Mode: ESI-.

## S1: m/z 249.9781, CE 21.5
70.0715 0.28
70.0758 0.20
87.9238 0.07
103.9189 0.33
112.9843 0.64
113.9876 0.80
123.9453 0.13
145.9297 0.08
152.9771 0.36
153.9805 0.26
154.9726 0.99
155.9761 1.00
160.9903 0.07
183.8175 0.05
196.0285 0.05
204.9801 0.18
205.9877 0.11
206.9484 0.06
Likely inorganic or metal-containing ion. The spectrum may be mixed. RT 1988 s.

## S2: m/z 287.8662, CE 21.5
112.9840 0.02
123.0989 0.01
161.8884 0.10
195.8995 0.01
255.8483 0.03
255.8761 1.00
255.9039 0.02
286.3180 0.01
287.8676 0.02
Likely inorganic or metal-containing ion. A better scan would help confirm this. RT 1983 s.

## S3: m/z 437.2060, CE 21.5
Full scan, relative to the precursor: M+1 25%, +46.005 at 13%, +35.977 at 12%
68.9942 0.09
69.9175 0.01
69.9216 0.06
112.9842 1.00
Ion formula probably C23H30N2NaO5-. This ion alone may not settle the call. RT 1981 s.

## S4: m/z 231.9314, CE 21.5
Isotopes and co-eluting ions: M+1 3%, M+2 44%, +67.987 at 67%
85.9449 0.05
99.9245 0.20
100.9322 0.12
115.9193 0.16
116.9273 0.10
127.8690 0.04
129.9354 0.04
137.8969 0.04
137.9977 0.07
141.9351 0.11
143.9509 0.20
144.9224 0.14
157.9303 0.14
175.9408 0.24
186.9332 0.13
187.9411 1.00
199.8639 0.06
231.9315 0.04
Likely inorganic or metal-containing ion. RT 1983 s.

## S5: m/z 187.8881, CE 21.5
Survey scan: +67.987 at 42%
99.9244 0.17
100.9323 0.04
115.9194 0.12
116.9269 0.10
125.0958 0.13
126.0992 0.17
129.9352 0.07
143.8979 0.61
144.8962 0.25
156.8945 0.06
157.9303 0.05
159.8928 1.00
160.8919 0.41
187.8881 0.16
Likely inorganic or metal-containing ion. RT 1984 s.

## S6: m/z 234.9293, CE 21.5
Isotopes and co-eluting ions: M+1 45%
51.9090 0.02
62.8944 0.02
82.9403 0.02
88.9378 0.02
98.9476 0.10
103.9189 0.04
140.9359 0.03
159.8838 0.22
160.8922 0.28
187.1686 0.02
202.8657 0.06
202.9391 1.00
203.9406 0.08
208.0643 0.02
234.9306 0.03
Likely inorganic or metal-containing ion. RT 1983 s.

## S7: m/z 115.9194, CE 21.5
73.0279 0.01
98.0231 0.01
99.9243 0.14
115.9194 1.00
Likely inorganic or metal-containing ion. RT 1979 s.

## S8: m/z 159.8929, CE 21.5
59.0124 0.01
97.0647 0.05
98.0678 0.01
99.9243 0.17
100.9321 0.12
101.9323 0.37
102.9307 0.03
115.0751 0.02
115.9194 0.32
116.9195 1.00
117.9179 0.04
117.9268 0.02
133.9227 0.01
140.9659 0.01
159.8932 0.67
Likely inorganic or metal-containing ion. The spectrum may be mixed. RT 1979 s.

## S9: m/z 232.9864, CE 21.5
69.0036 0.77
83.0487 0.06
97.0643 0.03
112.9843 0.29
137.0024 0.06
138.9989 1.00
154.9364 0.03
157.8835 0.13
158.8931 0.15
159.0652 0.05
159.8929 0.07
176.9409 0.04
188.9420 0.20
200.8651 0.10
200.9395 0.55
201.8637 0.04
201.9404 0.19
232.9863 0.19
Likely inorganic or metal-containing ion. The spectrum may be mixed. RT 1985 s.

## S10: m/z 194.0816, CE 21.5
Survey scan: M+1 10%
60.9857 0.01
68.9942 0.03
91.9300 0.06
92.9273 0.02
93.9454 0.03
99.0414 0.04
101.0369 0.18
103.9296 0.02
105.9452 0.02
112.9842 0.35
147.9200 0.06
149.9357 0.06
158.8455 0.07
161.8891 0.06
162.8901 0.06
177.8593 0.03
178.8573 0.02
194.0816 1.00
Likely inorganic or metal-containing ion. A better scan would help confirm this. RT 1988 s.

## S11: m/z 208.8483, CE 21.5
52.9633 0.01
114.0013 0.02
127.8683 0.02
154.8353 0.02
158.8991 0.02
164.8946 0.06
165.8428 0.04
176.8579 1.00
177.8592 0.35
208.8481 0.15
Likely inorganic or metal-containing ion. RT 1987 s.

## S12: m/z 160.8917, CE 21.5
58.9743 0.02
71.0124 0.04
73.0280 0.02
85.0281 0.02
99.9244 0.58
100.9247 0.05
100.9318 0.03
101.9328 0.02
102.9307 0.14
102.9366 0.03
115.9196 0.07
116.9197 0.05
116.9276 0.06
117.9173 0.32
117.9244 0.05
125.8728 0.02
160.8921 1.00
Likely inorganic or metal-containing ion. The spectrum may be mixed. RT 1985 s.

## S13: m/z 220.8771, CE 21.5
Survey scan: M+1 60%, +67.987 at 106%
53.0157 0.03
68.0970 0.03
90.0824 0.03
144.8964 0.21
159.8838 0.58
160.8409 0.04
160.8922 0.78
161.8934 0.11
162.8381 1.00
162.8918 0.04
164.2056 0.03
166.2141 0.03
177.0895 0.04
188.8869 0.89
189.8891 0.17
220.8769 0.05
Likely inorganic or metal-containing ion. RT 1981 s.

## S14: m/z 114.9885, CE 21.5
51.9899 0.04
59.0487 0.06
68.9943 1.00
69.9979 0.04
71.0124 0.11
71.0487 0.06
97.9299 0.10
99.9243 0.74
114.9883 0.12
Likely inorganic or metal-containing ion. A better scan would help confirm this. The spectrum may be mixed. RT 1987 s.

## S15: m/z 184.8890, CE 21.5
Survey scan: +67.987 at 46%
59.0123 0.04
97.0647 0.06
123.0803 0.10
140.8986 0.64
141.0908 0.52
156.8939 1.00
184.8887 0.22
Precursor loses CO to 156.8939, CO2 to 140.8986. RT 1984 s.

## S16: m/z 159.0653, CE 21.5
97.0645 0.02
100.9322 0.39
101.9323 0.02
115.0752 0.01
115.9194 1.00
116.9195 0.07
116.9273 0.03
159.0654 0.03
Likely inorganic or metal-containing ion. The spectrum may be mixed. RT 1980 s.

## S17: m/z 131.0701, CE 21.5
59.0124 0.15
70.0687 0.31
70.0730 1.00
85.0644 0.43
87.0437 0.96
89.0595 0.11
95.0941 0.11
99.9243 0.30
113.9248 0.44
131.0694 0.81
Precursor loses CH2O2 to 85.0644. The spectrum may be mixed. RT 1981 s.

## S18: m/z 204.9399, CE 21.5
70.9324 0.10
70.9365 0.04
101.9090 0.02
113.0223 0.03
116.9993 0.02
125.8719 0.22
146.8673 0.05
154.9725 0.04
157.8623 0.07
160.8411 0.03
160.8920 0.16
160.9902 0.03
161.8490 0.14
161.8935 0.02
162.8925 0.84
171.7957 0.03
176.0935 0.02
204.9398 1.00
Likely inorganic or metal-containing ion. RT 1980 s.

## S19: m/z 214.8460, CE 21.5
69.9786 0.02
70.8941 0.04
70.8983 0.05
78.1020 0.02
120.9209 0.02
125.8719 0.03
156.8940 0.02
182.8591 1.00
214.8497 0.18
Likely inorganic or metal-containing ion. A better scan would help confirm this. The spectrum may be mixed. RT 1987 s.

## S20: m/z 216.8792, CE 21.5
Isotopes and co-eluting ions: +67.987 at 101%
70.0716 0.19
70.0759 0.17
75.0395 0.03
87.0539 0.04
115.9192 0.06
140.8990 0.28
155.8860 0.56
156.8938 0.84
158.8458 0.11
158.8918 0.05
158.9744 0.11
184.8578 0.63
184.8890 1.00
Likely inorganic or metal-containing ion. RT 1988 s.

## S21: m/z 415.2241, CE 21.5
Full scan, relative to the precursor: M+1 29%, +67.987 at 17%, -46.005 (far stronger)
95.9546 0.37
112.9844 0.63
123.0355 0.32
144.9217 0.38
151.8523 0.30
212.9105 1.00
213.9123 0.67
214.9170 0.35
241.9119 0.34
Ion formula probably C23H31N2O5-. A better scan would help confirm this. Much of the strong signal is not assigned to this ion. RT 1988 s.

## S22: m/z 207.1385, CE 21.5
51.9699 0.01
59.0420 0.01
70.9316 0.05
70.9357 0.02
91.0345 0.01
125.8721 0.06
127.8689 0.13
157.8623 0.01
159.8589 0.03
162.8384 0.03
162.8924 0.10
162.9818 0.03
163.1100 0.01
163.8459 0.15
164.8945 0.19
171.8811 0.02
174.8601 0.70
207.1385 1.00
Ion formula C13H19O2-; adduct and structure open. May be an in-source fragment. The spectrum may be mixed. RT 1978 s.

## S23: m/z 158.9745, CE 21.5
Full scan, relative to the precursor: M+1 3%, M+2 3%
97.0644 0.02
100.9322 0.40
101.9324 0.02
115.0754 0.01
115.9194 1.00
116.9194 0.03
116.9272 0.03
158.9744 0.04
Likely inorganic or metal-containing ion. RT 1986 s.

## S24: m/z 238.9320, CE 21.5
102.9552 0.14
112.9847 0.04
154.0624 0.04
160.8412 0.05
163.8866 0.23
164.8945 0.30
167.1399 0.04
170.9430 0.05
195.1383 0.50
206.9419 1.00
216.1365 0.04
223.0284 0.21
Likely inorganic or metal-containing ion. The spectrum may be mixed. RT 1984 s.

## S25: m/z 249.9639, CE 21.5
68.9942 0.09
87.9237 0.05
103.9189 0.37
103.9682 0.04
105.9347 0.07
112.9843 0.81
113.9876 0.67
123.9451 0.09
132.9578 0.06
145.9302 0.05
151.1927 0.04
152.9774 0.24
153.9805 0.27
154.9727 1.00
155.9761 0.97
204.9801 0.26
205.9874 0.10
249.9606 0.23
Likely inorganic or metal-containing ion. The spectrum may be mixed. RT 1988 s.

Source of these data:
Species: Solanum lycopersicum
Instrument: Thermo Q Exactive Plus Orbitrap
Sample metadata: material: roots; treatment: hypoxia (48 h waterlogging); strain: Moneymaker; method: C30 reversed phase, negative mode; extract: isopropanol/chloroform/methanol lipid extraction; chromatography: Reversed phase; Thermo Accucore C30 (150 x 2.1mm,2.6um)
Dataset: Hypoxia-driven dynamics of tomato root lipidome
